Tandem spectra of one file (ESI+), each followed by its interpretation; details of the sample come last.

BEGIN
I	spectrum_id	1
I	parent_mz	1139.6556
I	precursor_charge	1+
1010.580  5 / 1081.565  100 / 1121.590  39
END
[M+K]+ of C60H92N8O11; a weak lead is Aureobasidin A, CCC(C)C1NC(=O)C2CCCN2C(=O)C(Cc2ccccc2)N(C)C(=O)C(Cc2ccccc2)NC(=O)C(C(C)C)N(C)C(=O)C(C(C)CC)OC(=O)C(C(C)(C)O)N(C)C(=O)C(CC(C)C)NC(=O)C(C(C)C)N(C)C1=O or something close to it. This ion alone may not settle the call. Estimated probability 0.68. Retention time: 2861 s. Energy setting: 35.
Annotated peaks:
- 1081.565: C56H82KN8O11+ (loss of C4H10)

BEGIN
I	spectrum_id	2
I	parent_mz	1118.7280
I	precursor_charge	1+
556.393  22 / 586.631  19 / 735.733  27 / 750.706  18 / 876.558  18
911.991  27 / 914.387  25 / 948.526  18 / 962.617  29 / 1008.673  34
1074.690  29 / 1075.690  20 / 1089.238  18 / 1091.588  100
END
Best ion formula, uncertain: C60H96N9O11+. This ion alone may not settle the call. Retention time: 2878 s. Energy setting: 35.

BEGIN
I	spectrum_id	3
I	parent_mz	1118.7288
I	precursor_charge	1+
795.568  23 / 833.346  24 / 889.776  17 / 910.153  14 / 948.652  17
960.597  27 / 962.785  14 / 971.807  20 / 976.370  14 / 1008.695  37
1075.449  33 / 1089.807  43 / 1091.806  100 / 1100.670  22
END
Best ion formula, uncertain: C60H96N9O11+. This ion alone may not settle the call. Much of the strong signal is not assigned to this ion. Retention time: 2865 s. Energy setting: 35.

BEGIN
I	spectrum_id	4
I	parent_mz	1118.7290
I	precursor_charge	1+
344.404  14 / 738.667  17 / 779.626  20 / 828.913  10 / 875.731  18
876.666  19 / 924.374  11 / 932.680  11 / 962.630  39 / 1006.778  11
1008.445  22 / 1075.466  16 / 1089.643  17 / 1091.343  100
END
Best ion formula, uncertain: C60H96N9O11+. This ion alone may not settle the call. Much of the strong signal is not assigned to this ion. Retention time: 2860 s. Energy setting: 35.

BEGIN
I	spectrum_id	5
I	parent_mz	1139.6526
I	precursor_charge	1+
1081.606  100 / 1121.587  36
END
[M+K]+ of C60H92N8O11; a weak lead is Aureobasidin A, CCC(C)C1NC(=O)C2CCCN2C(=O)C(Cc2ccccc2)N(C)C(=O)C(Cc2ccccc2)NC(=O)C(C(C)C)N(C)C(=O)C(C(C)CC)OC(=O)C(C(C)(C)O)N(C)C(=O)C(CC(C)C)NC(=O)C(C(C)C)N(C)C1=O or something close to it. This ion alone may not settle the call. Estimated probability 0.51. Retention time: 2881 s. Energy setting: 35.

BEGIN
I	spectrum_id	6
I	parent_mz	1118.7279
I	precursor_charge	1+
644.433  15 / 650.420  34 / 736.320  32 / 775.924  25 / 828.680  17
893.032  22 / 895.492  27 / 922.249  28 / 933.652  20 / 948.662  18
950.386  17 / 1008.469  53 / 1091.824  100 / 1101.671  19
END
Best ion formula, uncertain: C60H96N9O11+. This ion alone may not settle the call. Much of the strong signal is not assigned to this ion. Retention time: 2882 s. Energy setting: 35.

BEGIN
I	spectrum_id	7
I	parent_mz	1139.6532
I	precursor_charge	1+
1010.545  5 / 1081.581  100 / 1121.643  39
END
[M+K]+ of C60H92N8O11; a weak lead is Aureobasidin A, CCC(C)C1NC(=O)C2CCCN2C(=O)C(Cc2ccccc2)N(C)C(=O)C(Cc2ccccc2)NC(=O)C(C(C)C)N(C)C(=O)C(C(C)CC)OC(=O)C(C(C)(C)O)N(C)C(=O)C(CC(C)C)NC(=O)C(C(C)C)N(C)C1=O or something close to it. This ion alone may not settle the call. Estimated probability 0.66. Retention time: 2860 s. Energy setting: 35.
Annotated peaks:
- 1081.581: C56H82KN8O11+ (loss of C4H10)
- 1121.643: C60H90KN8O10+ (loss of H2O)

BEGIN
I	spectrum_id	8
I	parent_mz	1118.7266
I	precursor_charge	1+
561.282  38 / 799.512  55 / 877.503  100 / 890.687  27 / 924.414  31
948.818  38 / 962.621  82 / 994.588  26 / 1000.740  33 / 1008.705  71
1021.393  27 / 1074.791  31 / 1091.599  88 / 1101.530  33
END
Best ion formula, uncertain: C60H96N9O11+. This ion alone may not settle the call. Retention time: 2870 s. Energy setting: 35.

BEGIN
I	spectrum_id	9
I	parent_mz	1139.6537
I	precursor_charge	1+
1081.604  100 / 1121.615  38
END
[M+K]+ of C60H92N8O11; probably Aureobasidin A, CCC(C)C1NC(=O)C2CCCN2C(=O)C(Cc2ccccc2)N(C)C(=O)C(Cc2ccccc2)NC(=O)C(C(C)C)N(C)C(=O)C(C(C)CC)OC(=O)C(C(C)(C)O)N(C)C(=O)C(CC(C)C)NC(=O)C(C(C)C)N(C)C1=O or a near isomer. This ion alone may not settle the call. Estimated probability 0.79. Retention time: 2879 s. Energy setting: 35.

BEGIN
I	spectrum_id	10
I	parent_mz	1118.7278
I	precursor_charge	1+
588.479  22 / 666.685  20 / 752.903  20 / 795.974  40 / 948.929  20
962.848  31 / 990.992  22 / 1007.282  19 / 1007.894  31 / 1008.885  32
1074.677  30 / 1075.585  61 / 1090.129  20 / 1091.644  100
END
Best ion formula, uncertain: C60H96N9O11+. This ion alone may not settle the call. Much of the strong signal is not assigned to this ion. Retention time: 2869 s. Energy setting: 35.

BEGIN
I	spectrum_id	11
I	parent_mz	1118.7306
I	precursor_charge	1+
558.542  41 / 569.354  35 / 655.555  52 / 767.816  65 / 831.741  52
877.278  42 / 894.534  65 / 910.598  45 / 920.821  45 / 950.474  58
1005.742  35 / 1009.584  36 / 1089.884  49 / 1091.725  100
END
Best ion formula, uncertain: C60H96N9O11+. This ion alone may not settle the call. Much of the strong signal is not assigned to this ion. Retention time: 2879 s. Energy setting: 35.

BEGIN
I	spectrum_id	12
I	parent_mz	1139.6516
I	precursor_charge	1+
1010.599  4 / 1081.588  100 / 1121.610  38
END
[M+K]+ of C60H92N8O11; probably Aureobasidin A, CCC(C)C1NC(=O)C2CCCN2C(=O)C(Cc2ccccc2)N(C)C(=O)C(Cc2ccccc2)NC(=O)C(C(C)C)N(C)C(=O)C(C(C)CC)OC(=O)C(C(C)(C)O)N(C)C(=O)C(CC(C)C)NC(=O)C(C(C)C)N(C)C1=O or a near isomer. This ion alone may not settle the call. Estimated probability 0.80. Retention time: 2856 s. Energy setting: 35.

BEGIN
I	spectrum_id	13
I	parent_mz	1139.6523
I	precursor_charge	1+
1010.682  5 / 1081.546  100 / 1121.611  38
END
Best ion formula, uncertain: C60H92KN8O11+. This ion alone may not settle the call. Much of the strong signal is not assigned to this ion. Retention time: 2874 s. Energy setting: 35.

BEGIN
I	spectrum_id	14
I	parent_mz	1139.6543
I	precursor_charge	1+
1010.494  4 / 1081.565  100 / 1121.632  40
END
[M+K]+ of C60H92N8O11; probably Aureobasidin A, CCC(C)C1NC(=O)C2CCCN2C(=O)C(Cc2ccccc2)N(C)C(=O)C(Cc2ccccc2)NC(=O)C(C(C)C)N(C)C(=O)C(C(C)CC)OC(=O)C(C(C)(C)O)N(C)C(=O)C(CC(C)C)NC(=O)C(C(C)C)N(C)C1=O or a near isomer. This ion alone may not settle the call. Estimated probability 0.79. Retention time: 2877 s. Energy setting: 35.
Annotated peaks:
- 1010.494: C52H73KN7O11+
- 1081.565: C56H82KN8O11+ (loss of C4H10)
- 1121.632: C60H90KN8O10+ (loss of H2O)

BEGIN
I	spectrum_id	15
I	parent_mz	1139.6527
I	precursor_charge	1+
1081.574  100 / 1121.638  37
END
[M+K]+ of C60H92N8O11; a weak lead is Aureobasidin A, CCC(C)C1NC(=O)C2CCCN2C(=O)C(Cc2ccccc2)N(C)C(=O)C(Cc2ccccc2)NC(=O)C(C(C)C)N(C)C(=O)C(C(C)CC)OC(=O)C(C(C)(C)O)N(C)C(=O)C(CC(C)C)NC(=O)C(C(C)C)N(C)C1=O or something close to it. This ion alone may not settle the call. Estimated probability 0.51. Retention time: 2865 s. Energy setting: 35.
Annotated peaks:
- 1081.574: C56H82KN8O11+ (loss of C4H10)
- 1121.638: C60H90KN8O10+ (loss of H2O)

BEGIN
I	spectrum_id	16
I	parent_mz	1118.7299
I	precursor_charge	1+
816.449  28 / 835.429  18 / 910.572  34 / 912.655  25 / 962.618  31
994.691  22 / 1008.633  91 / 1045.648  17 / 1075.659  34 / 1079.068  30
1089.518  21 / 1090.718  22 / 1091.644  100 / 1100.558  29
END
Best ion formula, uncertain: C60H96N9O11+. This ion alone may not settle the call. Retention time: 2862 s. Energy setting: 35.

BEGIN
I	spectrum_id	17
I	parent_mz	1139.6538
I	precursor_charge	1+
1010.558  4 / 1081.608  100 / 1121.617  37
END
[M+K]+ of C60H92N8O11; probably Aureobasidin A, CCC(C)C1NC(=O)C2CCCN2C(=O)C(Cc2ccccc2)N(C)C(=O)C(Cc2ccccc2)NC(=O)C(C(C)C)N(C)C(=O)C(C(C)CC)OC(=O)C(C(C)(C)O)N(C)C(=O)C(CC(C)C)NC(=O)C(C(C)C)N(C)C1=O or a near isomer. This ion alone may not settle the call. Estimated probability 0.80. Retention time: 2870 s. Energy setting: 35.

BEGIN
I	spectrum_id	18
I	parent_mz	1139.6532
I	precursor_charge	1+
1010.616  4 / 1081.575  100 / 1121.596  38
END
[M+K]+ of C60H92N8O11; a weak lead is Aureobasidin A, CCC(C)C1NC(=O)C2CCCN2C(=O)C(Cc2ccccc2)N(C)C(=O)C(Cc2ccccc2)NC(=O)C(C(C)C)N(C)C(=O)C(C(C)CC)OC(=O)C(C(C)(C)O)N(C)C(=O)C(CC(C)C)NC(=O)C(C(C)C)N(C)C1=O or something close to it. This ion alone may not settle the call. Estimated probability 0.51. Retention time: 2872 s. Energy setting: 35.
Annotated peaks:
- 1081.575: C56H82KN8O11+ (loss of C4H10)

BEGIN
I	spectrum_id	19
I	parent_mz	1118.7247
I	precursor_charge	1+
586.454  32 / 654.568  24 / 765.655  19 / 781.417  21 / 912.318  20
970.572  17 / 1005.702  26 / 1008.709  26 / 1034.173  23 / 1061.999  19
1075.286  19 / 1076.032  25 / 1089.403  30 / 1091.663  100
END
Best ion formula, uncertain: C60H96N9O11+. This ion alone may not settle the call. Much of the strong signal is not assigned to this ion. Retention time: 2858 s. Energy setting: 35.

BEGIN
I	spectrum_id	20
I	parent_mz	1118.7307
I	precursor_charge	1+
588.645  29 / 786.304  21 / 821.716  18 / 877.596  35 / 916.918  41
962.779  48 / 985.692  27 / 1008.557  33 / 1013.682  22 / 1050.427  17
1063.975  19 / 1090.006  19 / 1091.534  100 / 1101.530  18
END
Best ion formula, uncertain: C60H96N9O11+. This ion alone may not settle the call. Much of the strong signal is not assigned to this ion. Retention time: 2885 s. Energy setting: 35.

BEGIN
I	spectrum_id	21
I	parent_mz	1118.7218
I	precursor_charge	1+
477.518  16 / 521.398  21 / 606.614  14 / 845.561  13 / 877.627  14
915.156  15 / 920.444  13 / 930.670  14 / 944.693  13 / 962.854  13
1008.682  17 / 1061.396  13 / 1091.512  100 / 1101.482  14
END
Best ion formula, uncertain: C60H96N9O11+. This ion alone may not settle the call. Much of the strong signal is not assigned to this ion. Retention time: 2876 s. Energy setting: 35.

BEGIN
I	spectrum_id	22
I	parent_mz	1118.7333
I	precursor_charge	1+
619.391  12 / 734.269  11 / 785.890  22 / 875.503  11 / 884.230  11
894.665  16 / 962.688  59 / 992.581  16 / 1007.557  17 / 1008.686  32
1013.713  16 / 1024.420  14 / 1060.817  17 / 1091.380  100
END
Best ion formula, uncertain: C60H96N9O11+. This ion alone may not settle the call. Much of the strong signal is not assigned to this ion. Retention time: 2872 s. Energy setting: 35.

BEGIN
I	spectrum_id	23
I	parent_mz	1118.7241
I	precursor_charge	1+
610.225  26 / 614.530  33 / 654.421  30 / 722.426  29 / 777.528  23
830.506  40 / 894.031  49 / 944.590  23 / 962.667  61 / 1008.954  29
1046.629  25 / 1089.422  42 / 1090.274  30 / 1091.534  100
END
Best ion formula, uncertain: C60H96N9O11+. This ion alone may not settle the call. Much of the strong signal is not assigned to this ion. Retention time: 2866 s. Energy setting: 35.

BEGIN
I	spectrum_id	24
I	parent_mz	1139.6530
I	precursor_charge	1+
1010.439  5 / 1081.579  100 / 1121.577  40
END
[M+K]+ of C60H92N8O11; a weak lead is Aureobasidin A, CCC(C)C1NC(=O)C2CCCN2C(=O)C(Cc2ccccc2)N(C)C(=O)C(Cc2ccccc2)NC(=O)C(C(C)C)N(C)C(=O)C(C(C)CC)OC(=O)C(C(C)(C)O)N(C)C(=O)C(CC(C)C)NC(=O)C(C(C)C)N(C)C1=O or something close to it. This ion alone may not settle the call. Estimated probability 0.51. Retention time: 2868 s. Energy setting: 35.
Annotated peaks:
- 1081.579: C56H82KN8O11+ (loss of C4H10)

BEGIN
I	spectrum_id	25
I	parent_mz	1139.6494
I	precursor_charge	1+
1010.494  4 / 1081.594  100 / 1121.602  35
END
[M+K]+ of C60H92N8O11; a weak lead is Aureobasidin A, CCC(C)C1NC(=O)C2CCCN2C(=O)C(Cc2ccccc2)N(C)C(=O)C(Cc2ccccc2)NC(=O)C(C(C)C)N(C)C(=O)C(C(C)CC)OC(=O)C(C(C)(C)O)N(C)C(=O)C(CC(C)C)NC(=O)C(C(C)C)N(C)C1=O or something close to it. This ion alone may not settle the call. Estimated probability 0.62. Retention time: 2863 s. Energy setting: 35.
Annotated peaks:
- 1010.494: C52H73KN7O11+
- 1081.594: C58H86KN6O11+ (loss of C2H6N2)

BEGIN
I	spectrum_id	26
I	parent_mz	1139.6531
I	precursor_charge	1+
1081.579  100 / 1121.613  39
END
[M+K]+ of C60H92N8O11; probably Aureobasidin A, CCC(C)C1NC(=O)C2CCCN2C(=O)C(Cc2ccccc2)N(C)C(=O)C(Cc2ccccc2)NC(=O)C(C(C)C)N(C)C(=O)C(C(C)CC)OC(=O)C(C(C)(C)O)N(C)C(=O)C(CC(C)C)NC(=O)C(C(C)C)N(C)C1=O or a near isomer. This ion alone may not settle the call. Estimated probability 0.73. Retention time: 2858 s. Energy setting: 35.
Annotated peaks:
- 1081.579: C56H82KN8O11+ (loss of C4H10)

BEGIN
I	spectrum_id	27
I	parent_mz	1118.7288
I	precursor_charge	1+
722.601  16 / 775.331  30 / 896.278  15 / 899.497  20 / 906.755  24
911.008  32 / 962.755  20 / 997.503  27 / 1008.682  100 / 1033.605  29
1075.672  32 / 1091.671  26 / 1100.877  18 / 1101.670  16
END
Best ion formula, uncertain: C60H96N9O11+. This ion alone may not settle the call. Retention time: 2881 s. Energy setting: 35.

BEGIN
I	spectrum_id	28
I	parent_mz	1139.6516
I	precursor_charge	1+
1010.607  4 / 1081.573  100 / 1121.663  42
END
[M+K]+ of C60H92N8O11; probably Aureobasidin A, CCC(C)C1NC(=O)C2CCCN2C(=O)C(Cc2ccccc2)N(C)C(=O)C(Cc2ccccc2)NC(=O)C(C(C)C)N(C)C(=O)C(C(C)CC)OC(=O)C(C(C)(C)O)N(C)C(=O)C(CC(C)C)NC(=O)C(C(C)C)N(C)C1=O or a near isomer. This ion alone may not settle the call. Estimated probability 0.80. Retention time: 2875 s. Energy setting: 35.
Annotated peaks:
- 1010.607: C55H85KN7O8+
- 1081.573: C56H82KN8O11+ (loss of C4H10)

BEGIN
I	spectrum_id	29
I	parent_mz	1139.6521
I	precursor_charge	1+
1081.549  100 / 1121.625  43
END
Best ion formula, uncertain: C60H92KN8O11+. This ion alone may not settle the call. Much of the strong signal is not assigned to this ion. Retention time: 2867 s. Energy setting: 35.

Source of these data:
Organism listed for the study: Brassica oleracea var. capitata
Acquired on: LTQ-FT (Thermo Fisher Scientific)
This injection: tissue: leaf; cultivar: YR Tenkuu; organism: Brassica oleracea var. capitata
Data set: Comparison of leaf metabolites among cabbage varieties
